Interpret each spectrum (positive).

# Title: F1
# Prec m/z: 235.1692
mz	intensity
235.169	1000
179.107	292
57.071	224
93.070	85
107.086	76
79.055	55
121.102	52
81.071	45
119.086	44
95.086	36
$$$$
Mass differences fit C4H8 to 179.107. Fragments with one fitting formula: 121.102 C9H13+, 119.086 C9H11+, 107.086 C8H11+, 95.086 C7H11+, 93.070 C7H9+. Formula: undetermined. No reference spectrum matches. CE 27.5.

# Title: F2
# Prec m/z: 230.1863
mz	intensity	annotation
70.066	1000	C4H8N+
230.186	498	C11H24N3O2+ (precursor)
212.176	448	C11H22N3O+ (H2O lost)
112.087	447	C5H10N3+
69.071	392	C5H9+
198.160	339	C10H20N3O+ (CH4O lost)
180.149	298	C10H18N3+ (CH6O2 lost)
130.098	205	C5H12N3O+
85.065	102	C5H9O+
144.113	92	C6H14N3O+ (C5H10O lost)
$$$$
Ion formula probably C11H24N3O2+. Estimated probability 0.89. CE 27.5.

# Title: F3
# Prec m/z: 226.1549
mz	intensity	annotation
226.155	1000	C11H20N3O2+ (precursor)
126.066	441	C5H8N3O+
182.129	411	C9H16N3O+ (C2H4O lost)
166.134	212	C9H16N3+ (C2H4O2 lost)
110.072	199	C5H8N3+
194.129	140	C10H16N3O+ (CH4O lost)
156.138	137	C9H18NO+ (C2H2N2O lost)
183.137	123
112.051	68	C4H6N3O+
140.107	45	C8H14NO+ (C3H6N2O lost)
$$$$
Ion C11H20N3O2+, likely [M+H]+ of C11H19N3O2; structure open. Estimated probability 0.86. CE 27.5.

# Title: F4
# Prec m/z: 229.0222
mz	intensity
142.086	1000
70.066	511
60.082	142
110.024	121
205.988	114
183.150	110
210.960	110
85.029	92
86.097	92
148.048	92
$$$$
Fragments with one fitting formula: 110.024 C5H4NO2+. Formula: undetermined. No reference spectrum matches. CE 27.5.

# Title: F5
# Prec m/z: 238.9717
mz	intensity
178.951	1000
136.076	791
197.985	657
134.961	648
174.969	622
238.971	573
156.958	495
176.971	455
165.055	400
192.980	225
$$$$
Reads as inorganic or metal-containing ion. Estimated probability 0.65. CE 27.5.

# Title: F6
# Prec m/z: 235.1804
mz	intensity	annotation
86.097	1000	C5H12N+
235.180	178	C14H23N2O+ (precursor)
58.066	19
$$$$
Ion C14H23N2O+, likely [M+H]+ of C14H22N2O; structure open. Estimated probability 0.99. CE 27.5.

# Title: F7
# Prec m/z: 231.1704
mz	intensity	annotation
86.097	1000	C5H12N+
69.071	60	C5H9+
231.170	44	C11H23N2O3+ (precursor)
72.082	21
118.087	21
185.165	11
$$$$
[M+H]+ of C11H22N2O3; a weak lead is H-Ile-Val-OH, CCC(C)C(N)C(=O)NC(C(=O)O)C(C)C or something close to it. Estimated probability 0.52. CE 27.5.
Candidates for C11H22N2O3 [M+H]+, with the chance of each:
H-Ile-Val-OH, CCC(C)C(N)C(=O)NC(C(=O)O)C(C)C 52%
Leucylvaline, CC(C)CC(N)C(=O)NC(C(=O)O)C(C)C 6%
none of these 42%

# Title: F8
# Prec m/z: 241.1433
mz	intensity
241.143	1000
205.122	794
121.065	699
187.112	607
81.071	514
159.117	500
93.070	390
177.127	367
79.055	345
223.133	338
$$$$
Mass differences fit H2O to 223.133, 2 H2O to 205.122, 3 H2O to 187.112, CH2O2 + H2O to 177.127. Fragments with one fitting formula: 121.065 C8H9O+, 93.070 C7H9+. Formula: undetermined. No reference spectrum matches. CE 27.5.

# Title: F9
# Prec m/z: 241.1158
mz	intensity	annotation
241.116	1000	C9H18N2NaO4+ (precursor)
166.084	81	C7H13NNaO2+ (C2H5NO2 lost)
155.118	30	C8H15N2O+ (CH3NaO3 lost)
98.976	10
136.857	8
66.883	7
71.090	7
116.986	7
$$$$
Ion formula probably C9H18N2NaO4+. Estimated probability 0.75. CE 27.5.

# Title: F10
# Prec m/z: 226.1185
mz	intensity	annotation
226.119	1000	C10H16N3O3+ (precursor)
209.092	365	C10H13N2O3+ (NH3 lost)
184.097	130	C9H14NO3+ (CH2N2 lost)
182.081	112	C9H12NO3+ (CH4N2 lost)
165.090	103	C8H11N3O+•
153.079	91	C8H11NO2+•
196.072	76	C8H10N3O3+ (C2H6 lost)
193.084	48	C9H11N3O2+•
180.077	46	C8H10N3O2+ (C2H6O lost)
178.074	44	C9H10N2O2+•
$$$$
[M+H]+ of C10H15N3O3, probably 2-(3,4,5-trimethoxyphenyl)guanidine, COc1cc(N=C(N)N)cc(OC)c1OC. Estimated probability 0.81. CE 27.5.
Candidates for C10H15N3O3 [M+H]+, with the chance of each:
2-(3,4,5-trimethoxyphenyl)guanidine, COc1cc(N=C(N)N)cc(OC)c1OC 81%
none of these 19%

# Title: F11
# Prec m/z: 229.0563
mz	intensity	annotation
121.032	1000	C4H9O2S+
62.991	177	CH3OS+
91.022	107	C3H7OS+
81.001	64	CH5O2S+
142.086	31
70.066	21
69.034	17
86.097	15
205.988	15
229.056	14	C7H17O4S2+ (precursor)
$$$$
Ion formula probably C7H17O4S2+. Estimated probability 0.72. CE 27.5.
Candidates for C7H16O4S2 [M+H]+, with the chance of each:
3-(3-methylsulfonylpropylsulfanyl)propane-1,2-diol, CS(=O)(=O)CCCSCC(O)CO 12%
1-methylsulfonyl-3-propan-2-ylsulfonylpropane, CC(C)S(=O)(=O)CCCS(C)(=O)=O 4%
none of these 84%

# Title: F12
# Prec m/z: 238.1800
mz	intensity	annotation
238.180	1000	C14H24NO2+ (precursor)
81.071	54	C6H9+
67.055	40	C5H7+
93.070	31	C7H9+
176.143	27	C12H18N+ (C2H6O2 lost)
159.117	23	C12H15+ (C2H9NO2 lost)
210.185	23	C13H24NO+ (CO lost)
148.112	21	C10H14N+ (C4H10O2 lost)
57.034	20	C3H5O+
95.086	20	C7H11+
$$$$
Ion formula probably C14H24NO2+. Estimated probability 0.77. CE 27.5.

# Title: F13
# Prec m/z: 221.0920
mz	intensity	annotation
175.087	1000	C10H11N2O+ (CH2O2 lost)
158.060	703	C10H8NO+ (CH5NO2 lost)
130.065	418	C9H8N+ (C2H5NO3 lost)
157.076	366	C10H9N2+ (CH2O2 + H2O lost)
132.045	228	C8H6NO+ (C3H7NO2 lost)
221.092	196	C11H13N2O3+ (precursor)
203.082	179	C11H11N2O2+ (H2O lost)
204.066	40	C11H10NO3+ (NH3 lost)
148.076	30
58.030	28
$$$$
[M+H]+ of C11H12N2O3; best candidate, uncertain: Oxindolylalanine, NC(CC1C(=O)Nc2ccccc21)C(=O)O. Estimated probability 0.64. CE 27.5.
Candidates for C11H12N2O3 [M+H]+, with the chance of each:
Oxindolylalanine, NC(CC1C(=O)Nc2ccccc21)C(=O)O 64%
O=C(O)C1CC2c3ccccc3NOC2N1 4%
2-(3-amino-2-oxo-3,4-dihydro-1H-quinolin-4-yl)acetic acid, NC1C(=O)Nc2ccccc2C1CC(=O)O 4%
O=C(O)C1CC2(O)c3ccccc3NC2N1 3%
none of these 25%

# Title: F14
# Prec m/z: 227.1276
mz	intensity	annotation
227.127	1000	C12H19O4+ (precursor)
163.112	906	C11H15O+ (CH2O2 + H2O lost)
135.117	645	C10H15+ (C2H4O4 lost)
95.086	471	C7H11+
145.101	372	C11H13+ (CH6O4 lost)
107.086	365	C8H11+
93.070	340	C7H9+
184.100	317
79.055	284	C6H7+
81.071	251	C6H9+
$$$$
Ion C12H19O4+, likely [M+H]+ of C12H18O4; structure open. Estimated probability 0.90. CE 27.5.

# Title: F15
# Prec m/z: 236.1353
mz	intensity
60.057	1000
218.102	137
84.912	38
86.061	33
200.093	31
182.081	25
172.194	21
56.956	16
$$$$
Formula: undetermined. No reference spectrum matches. CE 27.5.

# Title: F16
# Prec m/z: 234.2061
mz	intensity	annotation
234.206	1000	C12H28NO3+ (precursor)
186.185	661	C11H24NO+ (CH4O2 lost)
88.076	117	C4H10NO+
74.061	111	C3H8NO+
122.081	98	C4H12NO3+
56.050	81	C3H6N+
58.066	62	C3H8N+
71.086	50	C5H11+
118.087	50	C5H12NO2+
57.071	31	C4H9+
$$$$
[M+H]+ of C12H27NO3; best candidate, uncertain: N,N-bis(2-hydroxyethyl)octan-1-amine oxide, CCCCCCCC[N+]([O-])(CCO)CCO. Estimated probability 0.53. CE 27.5.
Candidates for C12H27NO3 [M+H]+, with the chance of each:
N,N-bis(2-hydroxyethyl)octan-1-amine oxide, CCCCCCCC[N+]([O-])(CCO)CCO 53%
CCCCC(CC)C[N+]([O-])(CCO)CCO (in silico) 3%
none of these 44%

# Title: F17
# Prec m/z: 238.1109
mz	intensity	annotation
88.040	1000	C3H6NO2+
120.996	798	C3H5O3S+
138.022	651	C3H8NO3S+
81.071	583	C6H9+
55.055	519	C4H7+
83.086	378	C6H11+
120.012	348	C3H6NO2S+
155.974	344
173.985	312
99.081	289	C6H11O+
$$$$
Ion formula probably C9H20NO4S+. Estimated probability 0.65. CE 27.5.

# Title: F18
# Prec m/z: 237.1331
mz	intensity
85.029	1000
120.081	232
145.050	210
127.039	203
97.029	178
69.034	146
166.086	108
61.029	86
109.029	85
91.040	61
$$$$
Candidate ion formulas, none certain: C10H21O6+ 0.50. If right, neutral C10H20O6, [M+H]+. Assuming C10H21O6+: fragments: 127.039 C6H7O3+, 109.029 C6H5O2+, 97.029 C5H5O2+, 91.040 C3H7O3+, 85.029 C4H5O2+, 69.034 C4H5O+, 61.029 C2H5O2+. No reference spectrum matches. CE 27.5.

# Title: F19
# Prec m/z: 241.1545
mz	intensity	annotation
104.107	1000	C5H14NO+
241.155	44	C12H21N2O3+ (precursor)
60.082	11
$$$$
Ion C12H21N2O3+, likely [M+H]+ of C12H20N2O3; structure open. Estimated probability 0.81. CE 27.5.

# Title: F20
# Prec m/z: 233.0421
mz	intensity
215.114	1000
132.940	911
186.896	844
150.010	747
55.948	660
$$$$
Ion formula probably C5H14O8P+. Some main peaks are unassigned, so the spectrum may be mixed. CE 27.5.

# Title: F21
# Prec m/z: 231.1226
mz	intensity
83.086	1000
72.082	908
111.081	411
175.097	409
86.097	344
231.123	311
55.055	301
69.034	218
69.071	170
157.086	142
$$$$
Mass differences fit C6H10O5 to 69.071. Fragments with one fitting formula: 157.086 C8H13O3+, 111.081 C7H11O+, 86.097 C5H12N+. Possible markers: 86.097 (leucine or isoleucine immonium). Formula: undetermined. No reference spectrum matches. CE 27.5.

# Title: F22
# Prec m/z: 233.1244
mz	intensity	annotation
158.081	1000	C7H12NO3+ (CH5N3O lost)
98.061	202	C5H8NO+
233.125	150	C8H17N4O4+ (precursor)
86.097	125	C5H12N+
76.051	114
88.040	92	C3H6NO2+
60.057	45
116.071	42	C5H10NO2+
132.077	41	C4H10N3O2+
102.056	36
$$$$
Ion formula probably C8H17N4O4+. Estimated probability 0.63. CE 27.5.

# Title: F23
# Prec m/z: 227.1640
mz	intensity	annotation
81.071	1000	C6H9+
93.070	678	C7H9+
67.055	668	C5H7+
149.133	462	C11H17+ (C2H6O3 lost)
107.086	369	C8H11+
95.086	333	C7H11+
135.117	287	C10H15+ (C3H8O3 lost)
79.055	267	C6H7+
159.117	264	C12H15+ (CH8O3 lost)
184.100	259
$$$$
Ion C13H23O3+, likely [M+H]+ of C13H22O3; structure open. Estimated probability 0.78. CE 27.5.

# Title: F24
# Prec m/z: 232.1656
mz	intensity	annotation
232.166	1000	C10H22N3O3+ (precursor)
214.155	277	C10H20N3O2+ (H2O lost)
76.051	204
139.112	90	C9H15O+ (CH7N3O2 lost)
72.082	80	C4H10N+
128.107	75	C7H14NO+
209.039	71
83.086	43	C6H11+
73.085	32
136.062	29
$$$$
Ion formula probably C10H22N3O3+. Estimated probability 0.81. CE 27.5.

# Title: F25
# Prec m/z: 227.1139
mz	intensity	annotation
116.082	1000	C4H10N3O+
96.045	748	C5H6NO+
108.081	574	C7H10N+
74.061	436	C3H8NO+
68.050	293	C4H6N+
227.114	264	C9H15N4O3+ (precursor)
80.050	248	C5H6N+
58.041	191
76.051	145
126.092	118	C7H12NO+
$$$$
Ion C9H15N4O3+, likely [M+H]+ of C9H14N4O3; structure open. Estimated probability 0.78. CE 27.5.

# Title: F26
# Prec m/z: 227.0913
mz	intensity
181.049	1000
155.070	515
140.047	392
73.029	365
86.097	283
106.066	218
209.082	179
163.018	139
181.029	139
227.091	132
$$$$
Mass differences fit H2O to 209.082, C2H6O to 181.049. Fragments with one fitting formula: 155.070 C8H11O3+, 106.066 C7H8N+. Formula: undetermined. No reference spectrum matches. CE 27.5.

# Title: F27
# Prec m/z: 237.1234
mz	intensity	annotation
120.081	1000	C8H10N+
237.123	31	C12H17N2O3+ (precursor)
103.055	18
$$$$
Ion C12H17N2O3+, likely [M+H]+ of C12H16N2O3; structure open. Estimated probability 1.00. CE 27.5.

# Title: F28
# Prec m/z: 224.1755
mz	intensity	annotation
96.081	1000	C6H10N+
224.176	713	C12H22N3O+ (precursor)
97.065	531	C6H9O+
69.071	458	C5H9+
156.113	413	C7H14N3O+ (C5H8 lost)
138.103	52	C7H12N3+ (C5H10O lost)
114.092	17
60.056	15
79.055	11
$$$$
Ion C12H22N3O+, likely [M+H]+ of C12H21N3O; structure open. Estimated probability 0.76. CE 27.5.

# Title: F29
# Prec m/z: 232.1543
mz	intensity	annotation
133.101	1000	C10H13+ (CH9NO4 lost)
172.133	833	C9H18NO2+ (C2H4O2 lost)
154.123	663	C9H16NO+ (C2H6O3 lost)
109.102	602	C8H13+
151.112	531	C10H15O+ (CH7NO3 lost)
161.096	328	C11H13O+ (H9NO3 lost)
168.138	320	C10H18NO+ (CH2O2 + H2O lost)
179.107	317	C11H15O2+ (2 H2O + NH3 lost)
170.154	313	C10H20NO+ (CH2O3 lost)
196.133	299	C11H18NO2+ (2 H2O lost)
$$$$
Ion formula probably C11H22NO4+. The call may need more than this one scan. Estimated probability 0.83. CE 27.5.

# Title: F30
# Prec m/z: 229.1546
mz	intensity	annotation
229.154	1000	C11H21N2O3+ (precursor)
142.086	220	C7H12NO2+ (C4H9NO lost)
128.082	164
70.066	142	C4H8N+
116.082	94
56.050	49	C3H6N+
60.082	48	C3H10N+
74.061	35	C3H8NO+
124.076	32	C7H10NO+
58.066	30	C3H8N+
$$$$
Ion C11H21N2O3+, likely [M+H]+ of C11H20N2O3; structure open. Estimated probability 0.83. CE 27.5.

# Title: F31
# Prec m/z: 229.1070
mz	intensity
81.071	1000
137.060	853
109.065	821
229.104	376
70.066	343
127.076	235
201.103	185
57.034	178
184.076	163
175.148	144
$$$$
Fragments with one fitting formula: 127.076 C7H11O2+, 109.065 C7H9O+. Formula: undetermined. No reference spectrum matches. CE 27.5.

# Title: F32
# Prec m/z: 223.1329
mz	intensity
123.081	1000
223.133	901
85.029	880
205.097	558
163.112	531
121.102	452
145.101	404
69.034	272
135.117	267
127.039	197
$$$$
Mass differences fit C2H4O2 to 163.112. Fragments with one fitting formula: 163.112 C11H15O+, 145.101 C11H13+, 135.117 C10H15+, 127.039 C6H7O3+, 123.081 C8H11O+, 121.102 C9H13+, 85.029 C4H5O2+, 69.034 C4H5O+. Formula: undetermined. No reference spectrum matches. CE 27.5.

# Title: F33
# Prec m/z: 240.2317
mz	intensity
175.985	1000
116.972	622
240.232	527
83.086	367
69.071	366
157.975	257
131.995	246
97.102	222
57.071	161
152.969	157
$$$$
Fragments with one fitting formula: 97.102 C7H13+. Formula: undetermined. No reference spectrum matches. CE 27.5.

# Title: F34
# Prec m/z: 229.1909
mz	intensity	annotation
83.086	1000	C6H11+
69.071	927	C5H9+
67.055	657	C5H7+
194.154	604	C12H20NO+ (H2O + NH3 lost)
109.102	566	C8H13+
81.071	552	C6H9+
149.133	535	C11H17+ (CH8N2O2 lost)
93.070	485	C7H9+
55.055	475	C4H7+
166.159	383	C11H20N+ (CH5NO2 lost)
$$$$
Ion C12H25N2O2+, likely [M+H]+ of C12H24N2O2; structure open. Estimated probability 0.73. CE 27.5.
Candidates, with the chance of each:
Dodecanediamide, NC(=O)CCCCCCCCCCC(N)=O as [M+H]+ 19%
11-isocyanoundecanoic acid, [C-]#[N+]CCCCCCCCCCC(=O)O as [M+NH4]+ 19%
12-amino-12-iminododecanoic acid, N=C(N)CCCCCCCCCCC(=O)O as [M+H]+ 14%
none of these 48%

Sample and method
Species named by the depositors: Astragalus membranaceus
Acquired on: Q Exactive
Study: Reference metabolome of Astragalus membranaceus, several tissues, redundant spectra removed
